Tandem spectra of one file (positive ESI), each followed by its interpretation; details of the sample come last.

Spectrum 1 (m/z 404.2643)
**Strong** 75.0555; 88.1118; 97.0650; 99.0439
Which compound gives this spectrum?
Ion formula probably C20H38NO7+. A better scan would help confirm this. tR 4.4 min. CE 30.
Assigned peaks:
- 88.1118 = C5H14N+
- 97.0650 = C6H9O+
- 99.0439 = C5H7O2+

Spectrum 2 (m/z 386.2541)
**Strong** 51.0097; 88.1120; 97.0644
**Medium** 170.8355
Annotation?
Ion formula probably C20H36NO6+. A better scan would help confirm this. The spectrum may be mixed. tR 4.4 min. CE 30.
Assigned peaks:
- 97.0644 = C6H9O+

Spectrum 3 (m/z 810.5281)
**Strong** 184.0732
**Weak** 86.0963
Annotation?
Likely formula C44H76NO10P ([M+H]+, ion C44H77NO10P+). Likely class: Glycerophospholipids. tR 4.5 min. CE 30.
Assigned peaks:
- 86.0963 = C5H12N+
- 184.0732 = C5H15NO4P+
Candidates, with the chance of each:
- CCCCCCCCCCCCCCCC(=O)OCC(COP(=O)([O-])OCC[N+](C)(C)C)OC(=O)CCCC=CCC1C=CC(=O)C1=CC1OC1CCCCC as [M+H]+ (0.04)
- CCCCCC=CC=CC(=O)CCCCCCCC(=O)OC(COC(=O)CCCCCCCCc1oc(CCC)c(C)c1C)COP(=O)(O)OCC[N+](C)(C)C as [M+H]+ (0.03)
- CCC=CCC(O)C=CC=CCCCCCCCC(=O)OC(COC(=O)CCCCCCCCc1oc(CCC)c(C)c1C)COP(=O)(O)OCC[N+](C)(C)C as [M+H]+ (0.03)
- CCC=CCC(O)C=CC=CCCCCCCCC(=O)OCC(COP(=O)(O)OCC[N+](C)(C)C)OC(=O)CCCCCCCCc1oc(CCC)c(C)c1C as [M+H]+ (0.03)
- other (0.87)

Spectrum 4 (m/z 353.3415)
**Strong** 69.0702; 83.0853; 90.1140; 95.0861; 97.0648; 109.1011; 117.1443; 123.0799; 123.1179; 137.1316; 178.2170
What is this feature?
Tentatively the lipid FA 23:1 (C23H44O2, [M+H]+). The spectrum may be mixed. tR 4.4 min. CE 30.
Assigned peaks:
- 69.0702 = C5H9+
- 83.0853 = C6H11+
- 95.0861 = C7H11+
- 97.0648 = C6H9O+
- 109.1011 = C8H13+
- 123.0799 = C8H11O+
- 137.1316 = C10H17+

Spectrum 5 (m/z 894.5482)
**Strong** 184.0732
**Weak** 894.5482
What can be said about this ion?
Ion formula probably C48H81NO12P+. A better scan would help confirm this. tR 4.4 min. CE 30.
Assigned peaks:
- 184.0732 = C5H15NO4P+
- 894.5482 = C48H81NO12P+ (precursor)

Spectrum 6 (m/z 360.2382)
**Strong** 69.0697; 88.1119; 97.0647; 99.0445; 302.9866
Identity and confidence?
Ion formula probably C18H34NO6+. The spectrum may be mixed. tR 4.4 min. CE 30.
Assigned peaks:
- 69.0697 = C5H9+
- 88.1119 = C5H14N+
- 97.0647 = C6H9O+
- 99.0445 = C5H7O2+

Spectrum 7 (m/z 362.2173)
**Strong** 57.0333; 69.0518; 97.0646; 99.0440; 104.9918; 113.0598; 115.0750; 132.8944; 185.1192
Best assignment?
Ion formula probably C17H32NO7+. tR 4.5 min. CE 30.
Assigned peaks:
- 57.0333 = C3H5O+
- 97.0646 = C6H9O+
- 99.0440 = C5H7O2+
- 113.0598 = C6H9O2+
- 115.0750 = C6H11O2+
- 185.1192 = C13H15N+•

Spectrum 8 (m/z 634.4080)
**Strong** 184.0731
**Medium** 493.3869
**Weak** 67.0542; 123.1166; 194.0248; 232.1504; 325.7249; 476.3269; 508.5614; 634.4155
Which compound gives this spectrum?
Ion formula probably C32H61NO9P+. Likely class: Glycerophospholipids. tR 4.4 min. CE 30.
Assigned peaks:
- 67.0542 = C5H7+
- 123.1166 = C9H15+
- 184.0731 = C5H15NO4P+
- 493.3869 = C30H53O5+ (loss of C2H8NO4P)

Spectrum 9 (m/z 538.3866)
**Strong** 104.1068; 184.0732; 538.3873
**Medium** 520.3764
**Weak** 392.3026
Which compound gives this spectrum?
Tentatively the lipid LPC 19:0 (C27H56NO7P, [M+H]+). tR 4.4 min. CE 30.
Assigned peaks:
- 104.1068 = C5H14NO+
- 184.0732 = C5H15NO4P+
- 520.3764 = C27H55NO6P+ (loss of H2O)
- 538.3873 = C27H57NO7P+ (precursor)

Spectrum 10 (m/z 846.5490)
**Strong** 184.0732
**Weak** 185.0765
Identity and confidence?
Ion formula probably C44H81NO12P+. tR 4.4 min. CE 30.
Assigned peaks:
- 184.0732 = C5H15NO4P+

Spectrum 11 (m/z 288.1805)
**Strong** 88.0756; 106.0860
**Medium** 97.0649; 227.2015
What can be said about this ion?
Ion formula probably C14H26NO5+. A better scan would help confirm this. The spectrum may be mixed. tR 4.5 min. CE 30.
Assigned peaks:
- 88.0756 = C4H10NO+
- 97.0649 = C6H9O+ (loss of C8H17NO4)
- 106.0860 = C4H12NO2+ (loss of C10H14O3)

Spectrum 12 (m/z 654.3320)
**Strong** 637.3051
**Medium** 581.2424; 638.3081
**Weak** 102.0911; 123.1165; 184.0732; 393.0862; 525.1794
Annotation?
Ion formula probably C33H54NO8P2+. The call may need more than this one scan. tR 4.4 min. CE 30.
Assigned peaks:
- 123.1165 = C9H15+
- 184.0732 = C5H15NO4P+
- 393.0862 = C15H23O8P2+
- 525.1794 = C25H35O8P2+ (loss of C8H19N)
- 581.2424 = C29H43O8P2+ (loss of C4H11N)
- 637.3051 = C33H51O8P2+ (loss of NH3)
Candidates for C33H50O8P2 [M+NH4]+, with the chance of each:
- CC(C)(C)c1ccc(OP2(=O)OCC3(CO2)COP(=O)(Oc2ccc(C(C)(C)C)cc2C(C)(C)C)OC3)c(C(C)(C)C)c1 (0.30)
- other (0.70)

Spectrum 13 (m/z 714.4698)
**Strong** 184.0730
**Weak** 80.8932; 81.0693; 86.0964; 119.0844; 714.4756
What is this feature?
Tentatively the lipid PS O-32:4 (C38H68NO9P, [M+H]+). A better scan would help confirm this. tR 4.4 min. CE 30.
Assigned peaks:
- 86.0964 = C5H12N+
- 184.0730 = C5H15NO4P+
- 714.4756 = C38H69NO9P+ (precursor)

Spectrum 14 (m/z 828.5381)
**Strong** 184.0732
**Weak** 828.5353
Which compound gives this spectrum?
[M+H]+ of C44H78NO11P; a weak lead is CCCCCC=CCC1C(=CC2OC2CCCC(=O)OC(COC(=O)CCCCCCCCCCCCCCC)COP(=O)([O-])OCC[N+](C)(C)C)C(=O)CC1O or something close to it. Likely class: Glycerophospholipids. tR 4.5 min. CE 30.
Assigned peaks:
- 184.0732 = C5H15NO4P+
- 828.5353 = C44H79NO11P+ (precursor)
Candidates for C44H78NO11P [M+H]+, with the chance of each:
- CCCCCC=CCC1C(=CC2OC2CCCC(=O)OC(COC(=O)CCCCCCCCCCCCCCC)COP(=O)([O-])OCC[N+](C)(C)C)C(=O)CC1O (0.41)
- CCCCCCC=CCCCCCCCC(=O)OCC(COP(=O)([O-])OCC[N+](C)(C)C)OC(=O)CCCC=CCC1C(=O)CC(O)C1C=CC(O)CCCCC (0.03)
- other (0.56)

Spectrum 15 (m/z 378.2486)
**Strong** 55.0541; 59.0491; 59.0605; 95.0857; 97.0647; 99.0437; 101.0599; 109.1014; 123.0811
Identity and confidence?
Ion formula probably C18H36NO7+. The spectrum may be mixed. tR 4.5 min. CE 30.
Assigned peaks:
- 55.0541 = C4H7+
- 59.0491 = C3H7O+
- 95.0857 = C7H11+
- 97.0647 = C6H9O+
- 99.0437 = C5H7O2+
- 101.0599 = C5H9O2+
- 109.1014 = C8H13+
- 123.0811 = C8H11O+

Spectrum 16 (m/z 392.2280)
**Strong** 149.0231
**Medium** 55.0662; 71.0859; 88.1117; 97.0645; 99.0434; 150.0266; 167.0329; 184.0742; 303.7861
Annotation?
Ion formula probably C18H34NO8+. Another ion of the same compound would help confirm this. The spectrum may be mixed. tR 4.5 min. CE 30.
Assigned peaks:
- 71.0859 = C5H11+
- 88.1117 = C5H14N+
- 97.0645 = C6H9O+
- 99.0434 = C5H7O2+
- 149.0231 = C8H5O3+
- 167.0329 = C8H7O4+

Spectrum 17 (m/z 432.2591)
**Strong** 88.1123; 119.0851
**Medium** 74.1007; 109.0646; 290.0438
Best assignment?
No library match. Formula: undetermined. By mass alone: 119.0851 C9H11+, 109.0646 C7H9O+, 88.1123 C5H14N+. The spectrum may be mixed. tR 4.4 min. CE 30.

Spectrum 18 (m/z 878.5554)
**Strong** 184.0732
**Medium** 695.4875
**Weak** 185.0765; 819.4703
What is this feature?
Ion formula probably C48H81NO11P+. tR 4.4 min. CE 30.
Assigned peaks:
- 184.0732 = C5H15NO4P+
- 695.4875 = C43H67O7+ (loss of C5H14NO4P)

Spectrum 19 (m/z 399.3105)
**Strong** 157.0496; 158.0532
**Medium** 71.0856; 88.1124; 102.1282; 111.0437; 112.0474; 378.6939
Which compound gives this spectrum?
Likely formula C23H42O5 ([M+H]+, ion C23H43O5+). Likely class: Fatty Acyls. tR 4.4 min. CE 30.
Assigned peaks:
- 71.0856 = C5H11+
- 111.0437 = C6H7O2+
- 157.0496 = C7H9O4+

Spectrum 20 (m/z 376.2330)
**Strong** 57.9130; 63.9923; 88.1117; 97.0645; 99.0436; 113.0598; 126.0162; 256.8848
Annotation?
Ion formula probably C18H34NO7+. A better scan would help confirm this. tR 4.4 min. CE 30.
Assigned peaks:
- 88.1117 = C5H14N+
- 97.0645 = C6H9O+
- 99.0436 = C5H7O2+
- 113.0598 = C6H9O2+

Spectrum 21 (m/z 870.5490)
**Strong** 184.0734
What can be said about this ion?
Ion formula probably C46H81NO12P+. tR 4.5 min. CE 30.
Assigned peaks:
- 184.0734 = C5H15NO4P+
Candidates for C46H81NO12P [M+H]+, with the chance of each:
- CCCCCC(O)C=CC1C(=O)CC(O)C1CCCCCCC(=O)OCC(COP(=O)(O)OCC[N+](C)(C)C)OC(=O)CCCCCCCCc1oc(CCC)c(C)c1C (0.06)
- CCCCCC(O)C=CC1C(=O)CC(O)C1CCCCCCC(=O)OC(COC(=O)CCCCCCCCc1oc(CCC)c(C)c1C)COP(=O)(O)OCC[N+](C)(C)C (0.06)
- other (0.88)

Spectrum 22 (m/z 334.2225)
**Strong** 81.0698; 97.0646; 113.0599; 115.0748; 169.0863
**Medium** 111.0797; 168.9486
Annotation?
Likely formula C16H28O6 ([M+NH4]+, ion C16H32NO6+). The spectrum may be mixed. tR 4.5 min. CE 30.
Assigned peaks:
- 81.0698 = C6H9+
- 97.0646 = C6H9O+
- 111.0797 = C7H11O+
- 113.0599 = C6H9O2+
- 115.0748 = C6H11O2+
- 169.0863 = C9H13O3+ (loss of C7H19NO3)

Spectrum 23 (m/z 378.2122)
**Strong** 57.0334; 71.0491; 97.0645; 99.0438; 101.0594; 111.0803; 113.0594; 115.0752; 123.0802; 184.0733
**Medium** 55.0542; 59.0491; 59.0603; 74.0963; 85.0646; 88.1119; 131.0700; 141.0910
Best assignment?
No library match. Tentative formulas, best first: C17H32NO8+ (score 0.85, explains 91%). If C17H32NO8+: fragments: 141.0910 C8H13O2+, 131.0700 C6H11O3+, 123.0802 C8H11O+, 115.0752 C6H11O2+, 113.0594 C6H9O2+, 111.0803 C7H11O+, 101.0594 C5H9O2+, 99.0438 C5H7O2+, 97.0645 C6H9O+, 85.0646 C5H9O+, 71.0491 C4H7O+, 59.0491 C3H7O+, 57.0334 C3H5O+, 55.0542 C4H7+. tR 4.5 min. CE 30.

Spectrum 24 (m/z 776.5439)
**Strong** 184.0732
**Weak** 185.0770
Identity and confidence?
Tentatively the lipid PS 35:1 (C41H78NO10P, [M+H]+). tR 4.4 min. CE 30.
Assigned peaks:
- 184.0732 = C5H15NO4P+

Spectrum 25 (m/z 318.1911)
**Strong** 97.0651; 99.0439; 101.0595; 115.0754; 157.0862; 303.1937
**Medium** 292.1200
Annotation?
Ion formula probably C15H28NO6+. tR 4.5 min. CE 30.
Assigned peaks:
- 97.0651 = C6H9O+
- 99.0439 = C5H7O2+
- 101.0595 = C5H9O2+
- 115.0754 = C6H11O2+
- 157.0862 = C8H13O3+ (loss of C7H15NO3)

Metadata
Species: Caenorhabditis elegans
Acquired on: Thermo Orbitrap ID-X Tribrid
Study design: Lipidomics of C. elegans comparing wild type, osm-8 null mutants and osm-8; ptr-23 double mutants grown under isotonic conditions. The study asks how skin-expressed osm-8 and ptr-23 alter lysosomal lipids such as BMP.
Run details: material: whole worms (day 1 adults); time: day 1 adult; method: positive mode lipidomics, C18; genotype: osm-8(dr170) ptr-23(dr180) double mutant; medium: NGM plates with OP50, 51 mM NaCl
Title: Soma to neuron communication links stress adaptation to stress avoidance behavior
